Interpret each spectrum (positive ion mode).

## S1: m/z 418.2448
113.060(0.03)
119.086(0.03)
147.117(0.13) [C11H15+]
157.101(0.05) [C12H13+]
159.117(0.03)
175.112(0.38) [C12H15O+]
185.096(0.04) [C13H13O+]
203.107(1.00) [C13H15O2+]
217.122(0.03)
231.102(0.18)
231.137(0.05)
235.133(0.20)
249.149(0.19)
263.128(0.43)
277.144(0.53)
281.175(0.10) [C16H25O4+ (C4H11NO4 lost)]
309.169(0.19) [C17H25O5+ (C3H11NO3 lost)]
341.196(0.31) [C18H29O6+ (C2H7NO2 lost)]
369.191(0.78) [C19H29O7+ (CH7NO lost)]
Interpretation: Ion C20H36NO8+, likely [M+NH4]+ of C20H32O8; structure open. Estimated probability 0.88. Eluted at 250 s.

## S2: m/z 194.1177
58.066(0.15) [C3H8N+ (C8H8O2 lost)]
107.050(0.04) [C7H7O+ (C4H9NO lost)]
130.017(0.01)
135.044(0.60) [C8H7O2+ (C3H9N lost)]
194.118(1.00) [precursor]
Interpretation: [M]+ of C11H16NO2; best candidate, uncertain: (4-carboxyphenyl)methyl-trimethylazanium, C[N+](C)(C)Cc1ccc(C(=O)O)cc1. Estimated probability 0.58. Eluted at 251 s.
Candidates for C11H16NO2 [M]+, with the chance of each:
(4-carboxyphenyl)methyl-trimethylazanium, C[N+](C)(C)Cc1ccc(C(=O)O)cc1, p=58%
(3-carboxyphenyl)methyl-trimethylazanium, C[N+](C)(C)Cc1cccc(C(=O)O)c1, p=6%
not listed, p=36%

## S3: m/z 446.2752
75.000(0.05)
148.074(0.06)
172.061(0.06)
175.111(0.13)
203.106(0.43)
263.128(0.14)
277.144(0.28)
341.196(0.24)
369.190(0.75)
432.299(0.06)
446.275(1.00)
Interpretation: Candidate ion formulas, none certain: C22H40NO8+, score 0.47. Eluted at 251 s.

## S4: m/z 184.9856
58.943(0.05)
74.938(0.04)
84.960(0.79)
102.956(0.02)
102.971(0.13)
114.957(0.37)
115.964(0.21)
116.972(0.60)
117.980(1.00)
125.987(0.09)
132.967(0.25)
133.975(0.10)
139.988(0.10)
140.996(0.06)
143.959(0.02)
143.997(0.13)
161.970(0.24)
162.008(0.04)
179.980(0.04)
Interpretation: Reads as inorganic or metal-containing ion. Estimated probability 0.80. Eluted at 251 s.

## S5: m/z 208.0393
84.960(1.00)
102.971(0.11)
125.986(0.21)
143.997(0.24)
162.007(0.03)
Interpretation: Likely calcium adduct ion: CaC7H10N3O2+. Estimated probability 0.80. Eluted at 252 s.

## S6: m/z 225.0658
179.060(0.19) [C12H7N2+ (CH2O2 lost)]
207.055(0.77) [C13H7N2O+ (H2O lost)]
225.065(1.00) [precursor]
Interpretation: [M+H]+ of C13H8N2O2, probably phenazine-1-carboxylic acid, O=C(O)c1cccc2nc3ccccc3nc12. Estimated probability 0.90. Eluted at 253 s.
Candidates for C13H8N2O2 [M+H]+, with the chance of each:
phenazine-1-carboxylic acid, O=C(O)c1cccc2nc3ccccc3nc12, p=90%
not listed, p=10%

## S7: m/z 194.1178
58.066(0.15) [C3H8N+ (C8H8O2 lost)]
107.049(0.03) [C7H7O+ (C4H9NO lost)]
135.044(0.55) [C8H7O2+ (C3H9N lost)]
194.118(1.00) [precursor]
Interpretation: [M]+ of C11H16NO2; best candidate, uncertain: (4-carboxyphenyl)methyl-trimethylazanium, C[N+](C)(C)Cc1ccc(C(=O)O)cc1. Estimated probability 0.58. Eluted at 253 s.
Candidates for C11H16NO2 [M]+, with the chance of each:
(4-carboxyphenyl)methyl-trimethylazanium, C[N+](C)(C)Cc1ccc(C(=O)O)cc1, p=58%
(3-carboxyphenyl)methyl-trimethylazanium, C[N+](C)(C)Cc1cccc(C(=O)O)c1, p=6%
not listed, p=36%

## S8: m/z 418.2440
77.999(0.02)
105.070(0.04)
133.065(0.02)
133.101(0.11) [C10H13+]
145.102(0.02)
161.096(0.39) [C11H13O+]
165.105(0.02)
179.107(0.04)
189.091(1.00) [C12H13O2+]
193.122(0.03)
203.107(0.09) [C13H15O2+]
207.102(0.10) [C12H15O3+]
207.138(0.08) [C13H19O2+]
217.086(0.13) [C13H13O3+]
221.118(0.20) [C13H17O3+ (C7H19NO5 lost)]
231.103(0.02)
235.133(0.31)
249.112(0.27)
263.128(0.42)
267.129(0.03)
267.159(0.28) [C15H23O4+ (C5H13NO4 lost)]
277.143(0.02)
295.155(0.21)
327.180(0.09) [C17H27O6+ (C3H9NO2 lost)]
332.300(0.02)
341.196(0.14) [C18H29O6+ (C2H7NO2 lost)]
355.176(0.37) [C18H27O7+ (C2H9NO lost)]
369.191(0.31) [C19H29O7+ (CH7NO lost)]
Interpretation: Ion C20H36NO8+, likely [M+NH4]+ of C20H32O8; structure open. This scan alone may not settle the call. Estimated probability 0.87. Eluted at 254 s.

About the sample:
Organism or sample type: Pseudomonas aeruginosa
Instrument: Q Exactive Focus
Preparation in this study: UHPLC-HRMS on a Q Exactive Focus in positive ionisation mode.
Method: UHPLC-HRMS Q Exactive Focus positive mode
Genotype: wild type
Strain: PA14
Data set: PA M1 PA14 dataset workshop material
